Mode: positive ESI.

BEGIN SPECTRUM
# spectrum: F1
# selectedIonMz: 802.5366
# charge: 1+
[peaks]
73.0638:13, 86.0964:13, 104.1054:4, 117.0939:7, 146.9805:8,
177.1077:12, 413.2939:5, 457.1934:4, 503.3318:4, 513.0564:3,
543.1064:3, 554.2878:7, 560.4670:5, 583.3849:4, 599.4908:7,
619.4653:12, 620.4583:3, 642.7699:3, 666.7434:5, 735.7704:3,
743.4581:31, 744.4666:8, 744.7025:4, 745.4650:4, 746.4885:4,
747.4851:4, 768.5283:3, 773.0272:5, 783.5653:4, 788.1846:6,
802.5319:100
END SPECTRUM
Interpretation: A weak lead: PC 36:5, C44H78NO8P, [M+Na]+. tR 22.5 min.

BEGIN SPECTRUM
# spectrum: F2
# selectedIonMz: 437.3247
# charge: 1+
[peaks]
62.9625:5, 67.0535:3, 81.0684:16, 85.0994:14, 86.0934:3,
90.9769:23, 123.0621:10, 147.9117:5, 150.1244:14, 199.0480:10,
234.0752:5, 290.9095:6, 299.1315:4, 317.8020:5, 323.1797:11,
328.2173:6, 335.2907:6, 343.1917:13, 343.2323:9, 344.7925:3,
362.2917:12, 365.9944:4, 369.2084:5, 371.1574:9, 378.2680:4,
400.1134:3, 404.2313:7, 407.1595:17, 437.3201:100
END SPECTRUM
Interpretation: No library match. Formula: undetermined. Losses from the precursor: C2H5NO2 to 362.2917. tR 22.5 min.

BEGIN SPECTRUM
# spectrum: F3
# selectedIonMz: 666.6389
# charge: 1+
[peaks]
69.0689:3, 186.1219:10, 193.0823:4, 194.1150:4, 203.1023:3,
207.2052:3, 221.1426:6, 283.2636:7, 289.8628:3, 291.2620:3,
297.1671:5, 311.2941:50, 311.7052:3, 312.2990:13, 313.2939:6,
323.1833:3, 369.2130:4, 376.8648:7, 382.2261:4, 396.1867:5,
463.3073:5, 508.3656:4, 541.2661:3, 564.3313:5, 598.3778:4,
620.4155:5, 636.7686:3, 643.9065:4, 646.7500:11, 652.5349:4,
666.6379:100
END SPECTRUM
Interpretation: Best ion formula, uncertain: C42H84NO4+. tR 22.5 min.

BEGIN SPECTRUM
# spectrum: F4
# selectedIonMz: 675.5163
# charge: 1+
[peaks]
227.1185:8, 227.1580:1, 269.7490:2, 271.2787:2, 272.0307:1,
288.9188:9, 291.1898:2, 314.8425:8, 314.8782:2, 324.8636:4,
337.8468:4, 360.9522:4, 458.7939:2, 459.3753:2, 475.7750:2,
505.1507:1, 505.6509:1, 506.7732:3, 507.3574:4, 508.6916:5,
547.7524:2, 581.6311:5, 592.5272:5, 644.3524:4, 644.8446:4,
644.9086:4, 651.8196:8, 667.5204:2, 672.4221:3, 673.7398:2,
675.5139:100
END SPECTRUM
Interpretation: Reads as inorganic or metal-containing ion. tR 22.8 min.

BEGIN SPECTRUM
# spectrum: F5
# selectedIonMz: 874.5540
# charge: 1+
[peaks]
208.2328:2, 226.9500:8, 229.9428:6, 260.0929:9 (C14H14NO4+), 325.0630:3,
518.8959:3, 537.1434:5, 604.7802:2, 623.5043:7, 624.5049:3,
659.4743:3, 669.7753:3, 671.1021:3, 676.3315:2, 695.0614:2,
700.3784:4, 703.5375:2, 747.4926:12, 747.9969:2, 748.4963:3,
777.0050:6, 806.5670:100, 807.0670:4, 807.3415:3, 807.5676:57,
807.9324:2, 808.1534:4, 808.5754:19, 808.9601:3, 809.6049:2,
815.4495:4, 820.5620:3, 838.7000:3, 841.3980:2, 874.5530:36 (C47H82NNaO10P+ (precursor))
END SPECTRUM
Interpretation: Best ion formula, uncertain: C47H82NNaO10P+. This ion alone may not settle the call. tR 22.5 min.

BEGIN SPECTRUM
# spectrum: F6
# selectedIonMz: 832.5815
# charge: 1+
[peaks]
60.0807:3 (C3H10N+), 86.0960:4 (C5H12N+), 97.1002:2 (C7H13+), 117.0688:2, 146.9818:4 (C2H5NaO4P+),
184.0742:8, 226.9492:1, 249.1404:3, 251.1983:1 (C14H28NaO2+), 288.9261:1,
333.1294:2, 378.8207:1, 505.0978:1, 549.3148:1, 563.1205:2,
584.1498:2, 617.4221:1, 627.5229:1, 647.4810:1, 649.5182:9,
650.5165:3, 675.5119:1, 679.4806:2, 696.8471:1, 720.5409:1,
736.8354:1, 773.5096:18 (C43H75NaO8P+ (loss of C3H9N)), 774.5113:8, 775.5039:1, 776.1758:1,
799.3240:1, 832.5829:100 (C46H84NNaO8P+ (precursor))
END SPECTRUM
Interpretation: Probably PC 38:4, C46H84NO8P, as [M+Na]+. tR 22.4 min.

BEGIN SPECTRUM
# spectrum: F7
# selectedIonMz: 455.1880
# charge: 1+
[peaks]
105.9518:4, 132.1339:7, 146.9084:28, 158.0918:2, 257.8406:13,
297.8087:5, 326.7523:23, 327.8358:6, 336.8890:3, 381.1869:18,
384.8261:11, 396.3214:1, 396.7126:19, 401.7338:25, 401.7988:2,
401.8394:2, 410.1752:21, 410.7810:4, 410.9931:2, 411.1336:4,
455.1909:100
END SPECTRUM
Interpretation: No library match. Formula: undetermined. Losses from the precursor: C2H2O3 to 381.1869. tR 23.1 min.

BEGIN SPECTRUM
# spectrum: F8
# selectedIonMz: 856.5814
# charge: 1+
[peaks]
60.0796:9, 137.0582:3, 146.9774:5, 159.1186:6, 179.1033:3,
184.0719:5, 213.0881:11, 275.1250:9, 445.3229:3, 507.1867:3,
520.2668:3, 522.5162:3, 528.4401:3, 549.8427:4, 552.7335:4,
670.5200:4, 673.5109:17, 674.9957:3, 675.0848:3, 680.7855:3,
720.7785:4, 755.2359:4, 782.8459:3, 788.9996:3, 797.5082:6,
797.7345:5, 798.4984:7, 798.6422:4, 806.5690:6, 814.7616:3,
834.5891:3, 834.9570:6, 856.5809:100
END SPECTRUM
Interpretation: C48H84NNaO8P+; most likely C48H84NO8P as [M+Na]+. No structure assigned. tR 22.6 min.

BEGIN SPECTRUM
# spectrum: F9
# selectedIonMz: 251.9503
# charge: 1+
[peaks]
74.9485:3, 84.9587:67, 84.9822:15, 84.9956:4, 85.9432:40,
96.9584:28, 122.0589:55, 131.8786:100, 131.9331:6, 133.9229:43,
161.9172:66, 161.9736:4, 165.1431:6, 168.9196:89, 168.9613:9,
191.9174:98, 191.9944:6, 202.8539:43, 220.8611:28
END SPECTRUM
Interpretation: Reads as inorganic or metal-containing ion. tR 23.2 min.

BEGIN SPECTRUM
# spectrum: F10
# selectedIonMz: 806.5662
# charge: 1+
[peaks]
86.0945:2, 95.0860:12 (C7H11+), 145.9715:2, 146.9806:4, 147.9817:6,
184.0721:8 (C9H12O4+•), 184.0986:2, 184.2308:3, 288.9188:3, 414.2645:8 (C25H36NO4+),
415.2756:6, 422.0766:2, 436.8337:7, 469.1050:2, 485.0930:3,
500.2848:4, 551.3494:3, 586.8430:2, 619.0204:3, 623.5020:12,
624.2849:3, 624.4974:3, 624.5707:3, 635.8253:3, 639.6857:3,
708.1750:6, 738.9206:5, 741.1763:3, 743.5610:3 (C42H80O8P+ (loss of C2H2NNa)), 747.4922:28 (C41H73NaO8P+ (loss of C3H9N)),
748.0051:2, 748.3499:5, 749.5016:4, 750.6448:3, 793.5689:4,
806.5684:100 (C44H82NNaO8P+ (precursor))
END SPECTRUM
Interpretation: Probably PC 36:3, C44H82NO8P, as [M+Na]+. tR 22.9 min.

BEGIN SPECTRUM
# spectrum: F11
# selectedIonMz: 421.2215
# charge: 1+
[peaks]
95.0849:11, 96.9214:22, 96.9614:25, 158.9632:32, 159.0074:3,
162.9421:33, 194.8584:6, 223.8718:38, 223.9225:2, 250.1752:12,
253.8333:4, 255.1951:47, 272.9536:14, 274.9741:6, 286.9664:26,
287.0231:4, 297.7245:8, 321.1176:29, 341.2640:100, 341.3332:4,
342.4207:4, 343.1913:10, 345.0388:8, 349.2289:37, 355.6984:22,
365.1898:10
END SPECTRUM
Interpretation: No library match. Formula: undetermined. Losses from the precursor: SO3 to 341.2640. tR 22.9 min.

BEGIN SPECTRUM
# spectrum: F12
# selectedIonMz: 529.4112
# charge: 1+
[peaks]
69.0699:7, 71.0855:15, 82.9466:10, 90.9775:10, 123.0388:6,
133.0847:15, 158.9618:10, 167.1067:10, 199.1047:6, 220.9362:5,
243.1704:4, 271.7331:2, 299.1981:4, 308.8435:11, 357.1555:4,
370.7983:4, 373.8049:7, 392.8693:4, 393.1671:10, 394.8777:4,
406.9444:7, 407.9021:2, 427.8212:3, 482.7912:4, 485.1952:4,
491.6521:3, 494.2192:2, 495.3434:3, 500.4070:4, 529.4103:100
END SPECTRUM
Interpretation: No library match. Formula: undetermined. tR 22.8 min.

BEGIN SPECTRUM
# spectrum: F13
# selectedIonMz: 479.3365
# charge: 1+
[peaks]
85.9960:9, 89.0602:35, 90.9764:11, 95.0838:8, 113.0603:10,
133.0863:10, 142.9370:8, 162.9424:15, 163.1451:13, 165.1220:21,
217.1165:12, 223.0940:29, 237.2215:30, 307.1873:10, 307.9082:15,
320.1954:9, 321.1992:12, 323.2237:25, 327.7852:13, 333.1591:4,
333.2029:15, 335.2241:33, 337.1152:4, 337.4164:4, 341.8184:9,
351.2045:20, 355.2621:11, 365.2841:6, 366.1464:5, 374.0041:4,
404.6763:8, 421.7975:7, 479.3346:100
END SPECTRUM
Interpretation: Best ion formula, uncertain: C28H47O6+. tR 22.7 min.

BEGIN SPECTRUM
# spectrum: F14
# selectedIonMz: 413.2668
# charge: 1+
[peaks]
71.0476:14, 80.9460:8, 83.0860:42 (C6H11+), 83.1049:7, 85.9968:10,
143.0715:17, 181.0471:50 (C7H10NaO4+), 181.1082:4, 220.9310:30, 227.9449:33,
261.7157:8, 288.9191:5, 296.2680:9, 297.1305:5, 300.8973:9,
301.1400:61 (C16H22NaO4+), 302.1361:18, 304.2357:17, 309.2774:22, 309.3252:3,
327.2285:21 (C20H32NaO2+ (loss of C4H6O2)), 349.3713:4, 375.1758:9, 383.2719:12, 396.6887:3,
413.2669:100 (C24H38NaO4+ (precursor))
END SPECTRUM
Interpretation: Best ion formula, uncertain: C24H38NaO4+. tR 22.5 min.

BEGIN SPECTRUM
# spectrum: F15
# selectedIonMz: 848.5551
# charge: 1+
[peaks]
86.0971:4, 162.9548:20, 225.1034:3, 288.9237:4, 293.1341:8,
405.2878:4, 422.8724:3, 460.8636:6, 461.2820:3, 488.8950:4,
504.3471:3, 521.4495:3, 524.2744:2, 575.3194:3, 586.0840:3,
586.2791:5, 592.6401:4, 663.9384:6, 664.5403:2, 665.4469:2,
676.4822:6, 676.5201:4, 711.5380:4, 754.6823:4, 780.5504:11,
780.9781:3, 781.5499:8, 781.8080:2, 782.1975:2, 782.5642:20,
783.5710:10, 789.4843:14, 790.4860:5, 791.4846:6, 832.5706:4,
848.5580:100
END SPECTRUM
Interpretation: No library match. Formula: undetermined. Losses from the precursor: C3H9N to 789.4843. tR 22.7 min.

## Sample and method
Source: Homo sapiens
Mass spectrometer: 6540 Q-TOF LC/MS
Study design: Human MAIT cells from healthy donors were stimulated for 16 h with cytokines (IL-12/IL-18), anti-CD3/CD28 antibodies or both, and compared with unstimulated cells. The study asks how TCR-dependent and TCR-independent stimulation change the intracellular metabolome.
Time: 16 h
Treatment: IL-12/IL-18 cytokines
Material: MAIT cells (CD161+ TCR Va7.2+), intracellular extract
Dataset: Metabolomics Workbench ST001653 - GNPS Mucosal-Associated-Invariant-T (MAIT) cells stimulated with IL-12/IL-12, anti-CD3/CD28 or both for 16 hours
